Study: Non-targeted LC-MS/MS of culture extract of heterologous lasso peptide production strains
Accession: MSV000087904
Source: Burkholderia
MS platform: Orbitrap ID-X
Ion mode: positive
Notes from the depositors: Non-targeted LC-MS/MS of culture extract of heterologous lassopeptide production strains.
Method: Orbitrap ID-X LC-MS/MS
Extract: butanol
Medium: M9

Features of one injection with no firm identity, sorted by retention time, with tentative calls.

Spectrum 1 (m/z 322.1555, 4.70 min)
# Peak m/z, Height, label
123.068, 100, C7H9NO+•
168.066, 93, 
151.063, 76, C8H9NO2+•
91.054, 24, C7H7+
110.060, 16, C6H8NO+
138.055, 16, C7H8NO2+ loss of C12H12N2
150.055, 11, C8H8NO2+ loss of C11H12N2
322.157, 8, C19H20N3O2+ (precursor)
169.074, 7, 
230.175, 5, 
278.167, 4, 
C19H20N3O2+; most likely C19H19N3O2 as [M+H]+. No structure assigned.

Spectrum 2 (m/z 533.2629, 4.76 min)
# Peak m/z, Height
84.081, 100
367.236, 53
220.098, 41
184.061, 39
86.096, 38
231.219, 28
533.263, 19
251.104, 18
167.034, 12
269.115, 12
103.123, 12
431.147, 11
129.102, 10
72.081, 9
Low-mass fragments fit 129.102 C6H13N2O+, 103.123 C5H15N2+, 86.096 C5H12N+, 84.081 C5H10N+, 72.081 C4H10N+. Often a marker: 86.096 (leucine or isoleucine immonium), 84.081 (lysine or pipecolate immonium); isomers are possible. Formula candidates: C29H38N2NaO6+ (score 0.18, explains 94%).

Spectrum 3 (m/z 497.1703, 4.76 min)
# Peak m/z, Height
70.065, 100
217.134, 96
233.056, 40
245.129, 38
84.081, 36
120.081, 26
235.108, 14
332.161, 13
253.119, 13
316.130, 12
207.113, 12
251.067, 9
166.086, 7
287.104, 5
Low-mass fragments fit 120.081 C8H10N+, 84.081 C5H10N+, 70.065 C4H8N+. Often a marker: 120.081 (phenylalanine immonium), 84.081 (lysine or pipecolate immonium), 70.065 (proline immonium); isomers are possible.

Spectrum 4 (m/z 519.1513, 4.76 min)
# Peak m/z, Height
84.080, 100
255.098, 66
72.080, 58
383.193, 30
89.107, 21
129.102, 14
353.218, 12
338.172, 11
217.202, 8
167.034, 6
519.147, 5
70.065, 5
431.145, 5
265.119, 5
Low-mass fragments fit 129.102 C6H13N2O+, 89.107 C4H13N2+, 84.080 C5H10N+, 72.080 C4H10N+, 70.065 C4H8N+. Often a marker: 84.080 (lysine or pipecolate immonium); isomers are possible.

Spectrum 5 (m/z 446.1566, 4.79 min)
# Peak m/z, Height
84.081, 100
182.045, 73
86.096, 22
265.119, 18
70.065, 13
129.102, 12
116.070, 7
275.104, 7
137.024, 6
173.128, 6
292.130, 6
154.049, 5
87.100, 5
Formula candidates: C21H24N3O8+ (score 0.84, explains 91%). Top candidate: [M+H]+ of C21H23N3O8. Under C21H24N3O8+: peaks explained: 275.104 C14H15N2O4+, 265.119 C13H17N2O4+, 182.045 C8H8NO4+, 173.128 C8H17N2O2+, 154.049 C7H8NO3+, 137.024 C7H5O3+, 129.102 C6H13N2O+, 116.070 C5H10NO2+, 86.096 C5H12N+, 84.081 C5H10N+, 70.065 C4H8N+.

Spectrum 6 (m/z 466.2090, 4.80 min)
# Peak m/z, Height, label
120.081, 100, C8H10N+
188.071, 46, C11H10NO2+
205.098, 21, C11H13N2O2+
159.092, 10, C10H11N2+
70.065, 6, C4H8N+
116.070, 5, C5H10NO2+
352.166, 4, C20H22N3O3+ loss of C4H6N2O2
C24H28N5O5+; most likely C24H27N5O5 as [M+H]+. No structure assigned.
Chance of each structure for C24H27N5O5 [M+H]+: NC(=O)CC(NC(=O)C(N)Cc1ccccc1)C(=O)NC(Cc1c[nH]c2ccccc12)C(=O)O, p=0.15 | NC(Cc1ccccc1)C(=O)NCC(=O)NCC(=O)NC(Cc1c[nH]c2ccccc12)C(=O)O (in silico), p=0.12 | NC(=O)CC(N)C(=O)NC(Cc1ccccc1)C(=O)NC(Cc1c[nH]c2ccccc12)C(=O)O, p=0.06 | not listed, p=0.67

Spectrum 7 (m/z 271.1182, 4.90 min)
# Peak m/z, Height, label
169.086, 100, C9H13O3+ loss of C4H6O3
138.068, 41, C8H10O2+•
154.063, 34, C8H10O3+•
197.081, 19, C10H13O4+ loss of C3H6O2
57.033, 14, C3H5O+
171.080, 10, C12H11O+ loss of CH8O5
75.044, 7, C3H7O2+ loss of C10H12O4
139.076, 6, C8H11O2+ loss of C5H8O4
137.024, 6, C7H5O3+ loss of C6H14O3
109.065, 5, C7H9O+ loss of C6H10O5
156.056, 5, 
95.049, 4, C6H7O+ loss of C7H12O5
57.036, 4, 
Tentatively [2-(3,4,5-trimethoxyphenyl)-1,3-dioxolan-4-yl]methanol, COc1cc(C2OCC(CO)O2)cc(OC)c1OC (C13H18O6, [M+H]+).
Chance of each structure for C13H18O6 [M+H]+: [2-(3,4,5-trimethoxyphenyl)-1,3-dioxolan-4-yl]methanol, COc1cc(C2OCC(CO)O2)cc(OC)c1OC, p=0.55 | not listed, p=0.45

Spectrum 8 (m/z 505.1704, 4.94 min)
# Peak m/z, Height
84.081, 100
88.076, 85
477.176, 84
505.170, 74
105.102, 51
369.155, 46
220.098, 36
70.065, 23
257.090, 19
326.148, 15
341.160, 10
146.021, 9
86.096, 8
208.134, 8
Low-mass fragments fit 105.102 C4H13N2O+, 88.076 C4H10NO+, 86.096 C5H12N+, 84.081 C5H10N+, 70.065 C4H8N+. Often a marker: 84.081 (lysine or pipecolate immonium), 70.065 (proline immonium); isomers are possible.

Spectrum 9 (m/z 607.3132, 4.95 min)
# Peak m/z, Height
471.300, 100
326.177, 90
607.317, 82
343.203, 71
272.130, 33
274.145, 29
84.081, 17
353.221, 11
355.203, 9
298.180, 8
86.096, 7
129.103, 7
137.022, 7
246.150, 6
Low-mass fragments fit 129.103 C6H13N2O+, 86.096 C5H12N+, 84.081 C5H10N+. Often a marker: 84.081 (lysine or pipecolate immonium); isomers are possible.

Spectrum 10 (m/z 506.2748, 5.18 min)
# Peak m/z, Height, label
446.255, 100, C25H36NO6+ loss of C2H4O2
98.060, 51, C5H8NO+
208.134, 39, C12H18NO2+
428.245, 36, 
135.080, 23, C9H11O+
154.087, 22, C8H12NO2+
110.096, 18, C7H12N+
70.065, 16, C4H8N+
161.097, 16, C11H13O+
250.144, 15, C14H20NO3+
506.277, 14, C27H40NO8+ (precursor)
99.044, 14, C5H7O2+
177.091, 13, C11H13O2+
84.081, 13, C5H10N+
C27H40NO8+; most likely C27H39NO8 as [M+H]+. No structure assigned.

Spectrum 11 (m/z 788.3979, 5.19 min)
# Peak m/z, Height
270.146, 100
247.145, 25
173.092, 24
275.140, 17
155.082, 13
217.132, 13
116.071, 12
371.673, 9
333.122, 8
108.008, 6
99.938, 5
Low-mass fragments fit 173.092 C7H13N2O3+, 155.082 C7H11N2O2+, 116.071 C5H10NO2+.

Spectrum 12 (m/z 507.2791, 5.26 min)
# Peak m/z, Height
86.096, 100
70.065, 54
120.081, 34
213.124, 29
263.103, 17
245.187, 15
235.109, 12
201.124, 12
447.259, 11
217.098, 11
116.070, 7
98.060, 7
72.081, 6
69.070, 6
The ion is C27H40NO8+. The selected precursor is its M+1 isotope peak.

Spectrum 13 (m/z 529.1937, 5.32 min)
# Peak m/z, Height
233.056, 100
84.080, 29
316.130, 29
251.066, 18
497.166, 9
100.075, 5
Low-mass fragments fit 100.075 C5H10NO+, 84.080 C5H10N+. Often a marker: 84.080 (lysine or pipecolate immonium); isomers are possible. Formula candidates: C25H29N4O9+ (score 0.23, explains 92%).

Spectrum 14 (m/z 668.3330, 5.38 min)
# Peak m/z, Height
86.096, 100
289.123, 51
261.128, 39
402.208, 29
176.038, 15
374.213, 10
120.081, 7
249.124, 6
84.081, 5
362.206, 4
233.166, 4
Low-mass fragments fit 120.081 C8H10N+, 86.096 C5H12N+, 84.081 C5H10N+. Often a marker: 86.096 (leucine or isoleucine immonium); isomers are possible.

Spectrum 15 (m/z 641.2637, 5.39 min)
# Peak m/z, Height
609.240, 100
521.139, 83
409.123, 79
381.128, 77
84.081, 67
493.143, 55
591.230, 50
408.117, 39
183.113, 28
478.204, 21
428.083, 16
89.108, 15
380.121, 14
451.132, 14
Low-mass fragments fit 89.108 C4H13N2+, 84.081 C5H10N+. Often a marker: 84.081 (lysine or pipecolate immonium); isomers are possible.

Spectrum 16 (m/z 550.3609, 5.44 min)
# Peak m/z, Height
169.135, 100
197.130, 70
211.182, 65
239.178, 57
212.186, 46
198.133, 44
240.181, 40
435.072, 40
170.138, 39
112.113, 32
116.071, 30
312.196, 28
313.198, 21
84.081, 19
Low-mass fragments fit 84.081 C5H10N+. Often a marker: 84.081 (lysine or pipecolate immonium); isomers are possible.

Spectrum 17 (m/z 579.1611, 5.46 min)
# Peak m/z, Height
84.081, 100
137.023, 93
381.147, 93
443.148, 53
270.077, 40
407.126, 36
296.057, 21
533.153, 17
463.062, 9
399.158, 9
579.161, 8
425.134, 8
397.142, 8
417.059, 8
Low-mass fragments fit 84.081 C5H10N+. Often a marker: 84.081 (lysine or pipecolate immonium); isomers are possible.

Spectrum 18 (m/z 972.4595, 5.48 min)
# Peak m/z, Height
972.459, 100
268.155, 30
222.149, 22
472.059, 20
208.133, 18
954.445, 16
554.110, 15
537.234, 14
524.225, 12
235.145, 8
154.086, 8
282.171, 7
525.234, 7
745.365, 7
Low-mass fragments fit 154.086 C8H12NO2+.

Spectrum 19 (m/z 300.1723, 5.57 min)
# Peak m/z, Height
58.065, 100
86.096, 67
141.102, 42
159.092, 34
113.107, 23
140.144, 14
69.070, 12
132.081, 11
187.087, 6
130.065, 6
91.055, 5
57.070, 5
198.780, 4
Low-mass fragments fit 159.092 C10H11N2+, 141.102 C7H13N2O+, 140.144 C9H18N+, 132.081 C9H10N+, 130.065 C9H8N+, 113.107 C6H13N2+, 86.096 C5H12N+, 69.070 C5H9+, 58.065 C3H8N+. Often a marker: 159.092 (tryptophan immonium), 86.096 (leucine or isoleucine immonium); isomers are possible. Formula candidates: C17H22N3O2+ (score 0.25, explains 93%).

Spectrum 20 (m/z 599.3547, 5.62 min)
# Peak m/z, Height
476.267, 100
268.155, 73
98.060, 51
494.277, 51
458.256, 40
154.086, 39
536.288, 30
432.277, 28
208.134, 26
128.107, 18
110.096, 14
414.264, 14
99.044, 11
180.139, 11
Low-mass fragments fit 154.086 C8H12NO2+, 128.107 C7H14NO+, 110.096 C7H12N+, 99.044 C5H7O2+, 98.060 C5H8NO+.

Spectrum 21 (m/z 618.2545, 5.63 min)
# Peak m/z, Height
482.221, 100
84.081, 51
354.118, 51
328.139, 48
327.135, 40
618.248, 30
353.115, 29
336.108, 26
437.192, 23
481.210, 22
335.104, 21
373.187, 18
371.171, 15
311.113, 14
Low-mass fragments fit 84.081 C5H10N+. Often a marker: 84.081 (lysine or pipecolate immonium); isomers are possible.

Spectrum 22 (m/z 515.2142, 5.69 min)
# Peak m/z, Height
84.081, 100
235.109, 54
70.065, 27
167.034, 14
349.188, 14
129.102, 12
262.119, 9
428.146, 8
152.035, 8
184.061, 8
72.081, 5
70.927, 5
Low-mass fragments fit 129.102 C6H13N2O+, 84.081 C5H10N+, 72.081 C4H10N+, 70.065 C4H8N+. Often a marker: 84.081 (lysine or pipecolate immonium), 70.065 (proline immonium); isomers are possible.

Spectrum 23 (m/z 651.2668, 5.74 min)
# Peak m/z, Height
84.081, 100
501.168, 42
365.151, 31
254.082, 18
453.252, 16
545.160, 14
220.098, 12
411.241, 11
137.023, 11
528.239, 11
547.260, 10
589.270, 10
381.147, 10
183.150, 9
Low-mass fragments fit 84.081 C5H10N+. Often a marker: 84.081 (lysine or pipecolate immonium); isomers are possible.

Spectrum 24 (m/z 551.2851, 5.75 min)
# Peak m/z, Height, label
116.070, 100, C5H10NO2+
435.068, 27, 
136.075, 26, C8H10NO+
337.224, 18, C17H29N4O3+
187.108, 17, C8H15N2O3+
183.149, 15, C10H19N2O+
533.153, 15, 
86.096, 12, C5H12N+
155.081, 11, C7H11N2O2+
72.081, 10, C4H10N+
84.081, 9, C5H10N+
417.059, 8, 
217.132, 7, 
95.086, 7, C7H11+
C25H39N6O8+; most likely C25H38N6O8 as [M+H]+. No structure assigned. This scan alone may not settle the call.

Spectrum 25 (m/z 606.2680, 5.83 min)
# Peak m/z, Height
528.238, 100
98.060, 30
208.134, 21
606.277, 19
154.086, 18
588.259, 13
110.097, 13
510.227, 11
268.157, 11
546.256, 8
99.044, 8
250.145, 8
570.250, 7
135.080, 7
Tentative composition C28H45ClNO11+.

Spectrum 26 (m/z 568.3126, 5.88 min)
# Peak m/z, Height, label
86.096, 100, C5H12N+
213.124, 37, C10H17N2O3+
87.100, 26, 
289.123, 24, C20H17O2+
261.128, 19, C19H17O+
262.130, 18, 
98.060, 14, C5H8NO+
290.127, 13, C16H17N3NaO+
229.134, 12, C14H17N2O+
176.039, 10, 
279.174, 7, C20H23O+
328.202, 7, C19H26N3O2+
466.152, 6, 
150.093, 6, 
Tentative composition C28H43N5NaO6+. This scan alone may not settle the call.

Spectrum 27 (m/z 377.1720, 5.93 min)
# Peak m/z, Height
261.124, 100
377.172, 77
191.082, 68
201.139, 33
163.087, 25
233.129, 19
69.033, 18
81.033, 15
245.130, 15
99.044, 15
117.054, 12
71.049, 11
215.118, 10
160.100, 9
Precursor loses C5H8O4 to 245.130, C6H8O6 to 201.139. Low-mass fragments fit 117.054 C5H9O3+, 99.044 C5H7O2+, 81.033 C5H5O+, 71.049 C4H7O+, 69.033 C4H5O+.

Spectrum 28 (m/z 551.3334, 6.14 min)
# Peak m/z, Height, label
410.235, 100, 
428.246, 51, 
154.086, 36, C8H12NO2+
268.155, 30, C14H22NO4+
98.060, 25, C5H8NO+
250.144, 23, C14H20NO3+
435.068, 22, 
208.133, 21, C12H18NO2+
128.107, 17, C7H14NO+
170.118, 16, C9H16NO2+
136.076, 16, C8H10NO+
159.081, 14, C11H11O+
470.255, 12, C27H36NO6+ loss of C2H11NO2
110.096, 12, C7H12N+
C29H47N2O8+; most likely C29H43NO8 as [M+NH4]+. No structure assigned.
Chance of each structure for C29H43NO8 [M+NH4]+: CC(=O)OC(C)C=CC(=O)NC1CC(C)C(CC=C(C)C=CC2OC(CC(=O)O)CC3(CC3)C2O)OC1C, p=0.10 | CC(=O)CC1CC2(CO2)C(O)C(C=CC(C)=CCC2OC(C)C(NC(=O)C=CC(C)OC(C)=O)CC2C)O1, p=0.03 | CC(=O)OC(C)C=CC(=O)NC1CC(C)C(CC=C(C)C=CC2CC3(CC(CC(=O)O)O2)OC3C)OC1C, p=0.03 | not listed, p=0.84

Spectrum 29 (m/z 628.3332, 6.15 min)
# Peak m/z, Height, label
332.222, 100, C20H30NO3+
98.060, 37, C5H8NO+
568.311, 32, C29H46NO10+ loss of C2H4O2
275.114, 21, 
476.263, 21, C26H38NO7+ loss of C5H12O5
183.149, 17, 
154.086, 15, C8H12NO2+
458.252, 14, C23H38O9+•
404.205, 14, C19H32O9+•
211.144, 13, 
201.075, 12, C9H13O5+
268.154, 10, C14H22NO4+
208.133, 10, C12H18NO2+
318.206, 10, C19H28NO3+
C31H50NO12+; most likely C31H49NO12 as [M+H]+. No structure assigned.
